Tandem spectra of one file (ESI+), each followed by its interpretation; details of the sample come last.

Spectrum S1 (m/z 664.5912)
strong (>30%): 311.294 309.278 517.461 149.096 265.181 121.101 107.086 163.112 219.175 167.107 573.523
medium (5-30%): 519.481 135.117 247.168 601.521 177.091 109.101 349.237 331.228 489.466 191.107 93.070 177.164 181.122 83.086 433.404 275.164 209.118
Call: Low-mass fragments fit 135.117 C10H15+, 121.101 C9H13+, 109.101 C8H13+, 107.086 C8H11+, 93.070 C7H9+, 83.086 C6H11+. Tentative formulas, best first: C41H78NO5+ (score 0.22, explains 92%). RT 454 s.

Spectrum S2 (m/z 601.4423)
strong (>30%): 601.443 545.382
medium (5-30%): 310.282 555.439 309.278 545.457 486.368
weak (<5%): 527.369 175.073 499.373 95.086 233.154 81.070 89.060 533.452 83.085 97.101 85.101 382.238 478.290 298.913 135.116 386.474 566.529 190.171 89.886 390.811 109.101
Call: Losses from the precursor: CH2O2 to 555.439, C4H8 to 545.382. RT 454 s.

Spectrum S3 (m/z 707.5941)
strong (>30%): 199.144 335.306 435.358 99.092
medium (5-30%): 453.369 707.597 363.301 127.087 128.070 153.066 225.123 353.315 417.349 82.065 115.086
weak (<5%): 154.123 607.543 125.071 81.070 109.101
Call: Low-mass fragments fit 153.066 C7H9N2O2+, 115.086 C5H11N2O+, 99.092 C5H11N2+, 82.065 C5H8N+. Tentative formulas, best first: C42H79N2O6+ (score 0.29, explains 100%). RT 438 s.

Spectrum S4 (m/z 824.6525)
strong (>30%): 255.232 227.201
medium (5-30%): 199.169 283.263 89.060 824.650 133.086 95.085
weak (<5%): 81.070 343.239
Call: Low-mass fragments fit 133.086 C6H13O3+, 95.085 C7H11+, 89.060 C4H9O2+. RT 407 s.

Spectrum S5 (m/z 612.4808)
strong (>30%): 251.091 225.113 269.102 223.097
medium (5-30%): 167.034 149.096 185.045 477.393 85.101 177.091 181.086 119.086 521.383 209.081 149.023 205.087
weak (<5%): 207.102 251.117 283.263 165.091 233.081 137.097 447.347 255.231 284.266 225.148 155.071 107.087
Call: Low-mass fragments fit 119.086 C9H11+, 85.101 C6H13+. RT 411 s.

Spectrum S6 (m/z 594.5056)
strong (>30%): 517.462 [C34H61O3+ (C2H7NO2 lost)]
medium (5-30%): 521.384 594.508 [precursor] 95.086 [C7H11+] 109.102 [C8H13+] 121.101 [C9H13+] 163.112 [C11H15O+] 83.086 [C6H11+] 577.447 123.117 [C9H15+] 247.170 [C16H23O2+] 559.546 97.101 [C7H13+] 191.107 [C12H15O2+] 149.096 [C10H13O+] 275.164 [C17H23O3+] 237.112 [C13H17O4+] 219.175 [C15H23O+]
weak (<5%): 209.118 [C12H17O3+] 81.070 223.097 111.117 201.164 310.309 135.117 545.457 107.086 167.034
Call: Likely formula C36H64O5 ([M+NH4]+, ion C36H68NO5+). A better scan would help confirm this. Estimated probability 0.70. RT 457 s.

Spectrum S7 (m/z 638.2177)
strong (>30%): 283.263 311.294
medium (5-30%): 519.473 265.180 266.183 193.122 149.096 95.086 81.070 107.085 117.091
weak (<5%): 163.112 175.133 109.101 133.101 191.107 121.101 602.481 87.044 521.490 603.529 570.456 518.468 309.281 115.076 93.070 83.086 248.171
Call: Low-mass fragments fit 107.085 C8H11+, 95.086 C7H11+, 81.070 C6H9+. RT 453 s.

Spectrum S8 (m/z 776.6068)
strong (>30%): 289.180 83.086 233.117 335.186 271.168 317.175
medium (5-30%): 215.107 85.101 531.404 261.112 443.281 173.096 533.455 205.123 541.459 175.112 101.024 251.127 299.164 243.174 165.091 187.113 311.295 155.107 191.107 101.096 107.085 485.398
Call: Low-mass fragments fit 155.107 C9H15O2+, 107.085 C8H11+, 101.024 C4H5O3+, 85.101 C6H13+, 83.086 C6H11+. RT 459 s.

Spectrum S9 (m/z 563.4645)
strong (>30%): 181.050 [C9H9O4+] 433.332 [C27H45O4+] 199.060 [C9H11O5+]
medium (5-30%): 237.112 [C13H17O4+] 507.415 209.118 [C12H17O3+] 121.028 [C7H5O2+] 163.039 [C9H7O3+] 139.039 [C7H7O3+] 153.055 [C8H9O3+] 183.065 [C9H11O4+] 405.297 415.321 137.060 [C8H9O2+] 451.342 [C27H47O5+] 191.107 [C12H15O2+] 155.071 [C8H11O3+]
weak (<5%): 135.044 [C8H7O2+] 265.180 [C16H25O3+] 517.463 [C34H61O3+ (CH2O2 lost)] 293.173 107.049 [C7H7O+] 85.101 [C6H13+] 165.055 [C9H9O3+] 518.464 149.096 255.122 447.348
Call: Likely formula C35H62O5 ([M+H]+, ion C35H63O5+). A better scan would help confirm this. Estimated probability 0.78. RT 443 s.

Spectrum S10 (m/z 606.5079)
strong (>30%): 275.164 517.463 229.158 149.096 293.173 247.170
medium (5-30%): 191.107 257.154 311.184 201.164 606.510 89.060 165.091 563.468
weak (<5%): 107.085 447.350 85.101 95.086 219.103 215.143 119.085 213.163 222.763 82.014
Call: Low-mass fragments fit 149.096 C10H13O+, 89.060 C4H9O2+. Tentative formulas, best first: C37H68NO5+ (score 0.46, explains 87%). RT 432 s.

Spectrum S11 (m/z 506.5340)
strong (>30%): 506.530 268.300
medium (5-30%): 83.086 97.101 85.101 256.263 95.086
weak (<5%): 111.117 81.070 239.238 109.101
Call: Low-mass fragments fit 111.117 C8H15+, 97.101 C7H13+, 95.086 C7H11+, 85.101 C6H13+, 83.086 C6H11+, 81.070 C6H9+. RT 418 s.

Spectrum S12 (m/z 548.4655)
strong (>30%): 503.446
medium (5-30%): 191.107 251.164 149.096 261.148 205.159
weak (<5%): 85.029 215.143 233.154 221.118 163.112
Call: Losses from the precursor: CH3NO to 503.446. Tentative formulas, best first: C34H62NO4+ (score 0.70, explains 97%). If right, neutral C34H58O4, [M+NH4]+. If C34H62NO4+: peaks explained: 503.446 C33H59O3+, 261.148 C16H21O3+, 251.164 C15H23O3+, 205.159 C14H21O+, 191.107 C12H15O2+, 149.096 C10H13O+, 85.029 C4H5O2+. RT 455 s.

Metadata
Source: Amycolatopsis
Acquired on: Q-Exactive
Preparation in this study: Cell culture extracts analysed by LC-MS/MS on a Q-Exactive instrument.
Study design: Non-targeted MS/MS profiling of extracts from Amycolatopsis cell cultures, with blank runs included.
Method: Q-Exactive LC-MS/MS
Material: cell culture extract
Title: Amycolatopsis Extracts
